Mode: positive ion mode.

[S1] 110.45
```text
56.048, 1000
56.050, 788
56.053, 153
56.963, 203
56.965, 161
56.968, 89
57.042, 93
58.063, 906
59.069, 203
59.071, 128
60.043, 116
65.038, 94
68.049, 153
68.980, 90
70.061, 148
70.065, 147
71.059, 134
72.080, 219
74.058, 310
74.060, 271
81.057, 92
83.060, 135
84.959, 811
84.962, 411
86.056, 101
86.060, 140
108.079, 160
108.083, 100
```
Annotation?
Likely inorganic or metal-containing ion. A better scan would help confirm this. (p = 0.78). RT = 1.8 min

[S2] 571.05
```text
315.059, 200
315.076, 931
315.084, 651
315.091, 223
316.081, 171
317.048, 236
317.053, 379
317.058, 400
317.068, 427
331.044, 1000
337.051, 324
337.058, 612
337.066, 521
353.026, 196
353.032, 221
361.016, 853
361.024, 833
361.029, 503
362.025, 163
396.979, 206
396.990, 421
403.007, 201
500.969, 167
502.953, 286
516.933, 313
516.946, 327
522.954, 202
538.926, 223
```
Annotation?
Likely inorganic or metal-containing ion. A better scan would help confirm this. (p = 0.78). RT = 1.8 min

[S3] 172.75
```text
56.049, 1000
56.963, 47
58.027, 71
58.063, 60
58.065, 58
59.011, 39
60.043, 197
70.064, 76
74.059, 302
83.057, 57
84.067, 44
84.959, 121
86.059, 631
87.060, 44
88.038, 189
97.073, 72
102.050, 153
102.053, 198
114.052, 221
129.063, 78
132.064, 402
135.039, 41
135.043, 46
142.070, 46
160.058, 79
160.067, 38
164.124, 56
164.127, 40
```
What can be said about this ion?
Likely inorganic or metal-containing ion. A better scan would help confirm this. (p = 0.78). RT = 1.8 min

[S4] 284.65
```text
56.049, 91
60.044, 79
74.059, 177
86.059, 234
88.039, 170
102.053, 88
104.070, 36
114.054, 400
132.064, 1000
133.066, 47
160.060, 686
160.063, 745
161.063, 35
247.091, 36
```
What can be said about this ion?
Likely inorganic or metal-containing ion. A better scan would help confirm this. (p = 0.78). RT = 1.8 min

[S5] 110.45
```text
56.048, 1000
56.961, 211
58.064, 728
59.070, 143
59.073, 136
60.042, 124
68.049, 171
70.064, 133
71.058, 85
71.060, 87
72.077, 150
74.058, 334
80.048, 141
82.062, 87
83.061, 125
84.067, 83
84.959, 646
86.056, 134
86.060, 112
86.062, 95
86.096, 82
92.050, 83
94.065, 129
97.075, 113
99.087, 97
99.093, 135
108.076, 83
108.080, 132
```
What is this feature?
Likely inorganic or metal-containing ion. A better scan would help confirm this. (p = 0.78). RT = 1.8 min

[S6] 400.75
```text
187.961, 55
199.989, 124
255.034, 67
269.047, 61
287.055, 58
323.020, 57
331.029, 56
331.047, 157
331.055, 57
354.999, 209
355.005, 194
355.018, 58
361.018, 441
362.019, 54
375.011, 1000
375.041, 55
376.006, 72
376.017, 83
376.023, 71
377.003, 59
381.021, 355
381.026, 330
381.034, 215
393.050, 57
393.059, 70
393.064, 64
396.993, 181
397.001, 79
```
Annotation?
Likely inorganic or metal-containing ion. A better scan would help confirm this. (p = 0.78). RT = 1.8 min

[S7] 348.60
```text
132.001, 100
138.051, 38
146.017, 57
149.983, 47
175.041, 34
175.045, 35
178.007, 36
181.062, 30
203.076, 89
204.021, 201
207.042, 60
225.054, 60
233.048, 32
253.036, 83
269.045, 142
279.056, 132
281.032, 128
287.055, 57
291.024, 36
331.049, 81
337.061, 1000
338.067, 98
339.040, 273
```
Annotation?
Likely inorganic or metal-containing ion. A better scan would help confirm this. (p = 0.78). RT = 1.8 min

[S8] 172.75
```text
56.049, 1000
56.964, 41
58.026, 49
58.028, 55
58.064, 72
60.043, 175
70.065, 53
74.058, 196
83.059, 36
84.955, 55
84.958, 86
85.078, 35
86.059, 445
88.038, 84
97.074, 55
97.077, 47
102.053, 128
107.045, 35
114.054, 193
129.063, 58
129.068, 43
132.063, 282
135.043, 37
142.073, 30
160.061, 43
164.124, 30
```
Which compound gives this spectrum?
Likely inorganic or metal-containing ion. A better scan would help confirm this. (p = 0.78). RT = 1.8 min

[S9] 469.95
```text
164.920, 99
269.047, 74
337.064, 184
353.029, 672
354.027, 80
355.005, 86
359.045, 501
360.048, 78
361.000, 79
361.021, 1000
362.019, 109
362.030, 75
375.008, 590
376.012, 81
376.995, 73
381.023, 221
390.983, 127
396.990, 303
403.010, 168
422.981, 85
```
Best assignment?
Likely inorganic or metal-containing ion. A better scan would help confirm this. (p = 0.78). RT = 1.8 min

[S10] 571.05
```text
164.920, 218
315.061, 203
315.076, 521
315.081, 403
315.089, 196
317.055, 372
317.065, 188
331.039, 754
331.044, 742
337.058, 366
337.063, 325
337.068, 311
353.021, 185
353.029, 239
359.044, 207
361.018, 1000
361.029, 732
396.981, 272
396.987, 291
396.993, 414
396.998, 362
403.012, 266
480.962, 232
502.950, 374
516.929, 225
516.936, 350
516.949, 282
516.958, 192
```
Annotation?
Likely inorganic or metal-containing ion. A better scan would help confirm this. (p = 0.78). RT = 1.8 min

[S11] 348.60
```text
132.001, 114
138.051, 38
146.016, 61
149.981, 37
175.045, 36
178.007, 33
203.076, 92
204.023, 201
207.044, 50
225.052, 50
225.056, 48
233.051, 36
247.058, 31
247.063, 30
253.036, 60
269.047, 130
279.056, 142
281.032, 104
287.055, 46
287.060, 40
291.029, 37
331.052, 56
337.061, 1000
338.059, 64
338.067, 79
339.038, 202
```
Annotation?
Likely inorganic or metal-containing ion. A better scan would help confirm this. (p = 0.78). RT = 1.8 min

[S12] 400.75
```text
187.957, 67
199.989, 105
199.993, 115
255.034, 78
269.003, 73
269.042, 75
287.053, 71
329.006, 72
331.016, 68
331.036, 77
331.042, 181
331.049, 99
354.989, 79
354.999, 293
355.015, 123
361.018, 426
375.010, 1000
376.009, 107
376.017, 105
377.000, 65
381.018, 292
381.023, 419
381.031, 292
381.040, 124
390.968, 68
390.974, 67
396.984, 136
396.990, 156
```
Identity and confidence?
Likely inorganic or metal-containing ion. A better scan would help confirm this. (p = 0.78). RT = 1.8 min

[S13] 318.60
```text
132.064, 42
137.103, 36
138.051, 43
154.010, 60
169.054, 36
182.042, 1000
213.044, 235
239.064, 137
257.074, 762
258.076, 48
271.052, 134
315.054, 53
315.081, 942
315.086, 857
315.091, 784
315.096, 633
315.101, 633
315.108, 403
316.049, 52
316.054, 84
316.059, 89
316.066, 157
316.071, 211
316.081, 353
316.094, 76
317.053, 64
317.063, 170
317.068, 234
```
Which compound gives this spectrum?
Likely inorganic or metal-containing ion. A better scan would help confirm this. (p = 0.78). RT = 1.8 min

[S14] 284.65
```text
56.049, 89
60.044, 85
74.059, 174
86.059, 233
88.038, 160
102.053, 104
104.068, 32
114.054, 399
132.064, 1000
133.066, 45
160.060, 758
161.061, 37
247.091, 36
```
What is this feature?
Likely inorganic or metal-containing ion. A better scan would help confirm this. (p = 0.78). RT = 1.8 min

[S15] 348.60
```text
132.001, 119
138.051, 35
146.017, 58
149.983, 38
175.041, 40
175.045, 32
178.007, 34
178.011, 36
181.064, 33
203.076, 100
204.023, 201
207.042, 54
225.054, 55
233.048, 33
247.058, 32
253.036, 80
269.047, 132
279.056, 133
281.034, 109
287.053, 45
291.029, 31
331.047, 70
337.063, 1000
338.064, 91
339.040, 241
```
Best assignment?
Likely inorganic or metal-containing ion. A better scan would help confirm this. (p = 0.78). RT = 1.8 min

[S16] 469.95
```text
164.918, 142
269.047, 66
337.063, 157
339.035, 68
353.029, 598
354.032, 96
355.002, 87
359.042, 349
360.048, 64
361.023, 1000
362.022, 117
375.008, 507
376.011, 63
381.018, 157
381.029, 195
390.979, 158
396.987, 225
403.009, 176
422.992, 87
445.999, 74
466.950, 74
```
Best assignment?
Likely inorganic or metal-containing ion. A better scan would help confirm this. (p = 0.78). RT = 1.8 min

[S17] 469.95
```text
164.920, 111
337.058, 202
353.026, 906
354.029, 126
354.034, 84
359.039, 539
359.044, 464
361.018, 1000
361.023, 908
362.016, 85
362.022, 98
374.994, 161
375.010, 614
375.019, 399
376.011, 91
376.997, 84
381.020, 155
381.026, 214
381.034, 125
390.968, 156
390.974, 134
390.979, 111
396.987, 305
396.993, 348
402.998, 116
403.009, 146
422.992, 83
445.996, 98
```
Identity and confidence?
Likely inorganic or metal-containing ion. A better scan would help confirm this. (p = 0.78). RT = 1.8 min

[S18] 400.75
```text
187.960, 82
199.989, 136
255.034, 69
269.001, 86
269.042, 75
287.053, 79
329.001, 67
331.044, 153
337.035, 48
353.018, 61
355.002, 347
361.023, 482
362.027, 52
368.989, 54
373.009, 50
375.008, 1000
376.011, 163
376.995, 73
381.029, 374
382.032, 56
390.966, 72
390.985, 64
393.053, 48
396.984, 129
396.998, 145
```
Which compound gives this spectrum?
Likely inorganic or metal-containing ion. A better scan would help confirm this. (p = 0.78). RT = 1.8 min

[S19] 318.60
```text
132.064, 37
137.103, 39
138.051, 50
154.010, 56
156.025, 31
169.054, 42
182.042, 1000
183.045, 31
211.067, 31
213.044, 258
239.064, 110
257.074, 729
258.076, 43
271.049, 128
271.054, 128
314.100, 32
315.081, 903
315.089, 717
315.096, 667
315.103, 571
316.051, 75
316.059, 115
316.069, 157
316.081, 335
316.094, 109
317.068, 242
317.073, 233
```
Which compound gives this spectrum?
Likely inorganic or metal-containing ion. A better scan would help confirm this. (p = 0.78). RT = 1.8 min

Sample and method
Study organism: Water
Method: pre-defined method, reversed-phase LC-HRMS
Material: drinking water passive sampler extract
MassIVE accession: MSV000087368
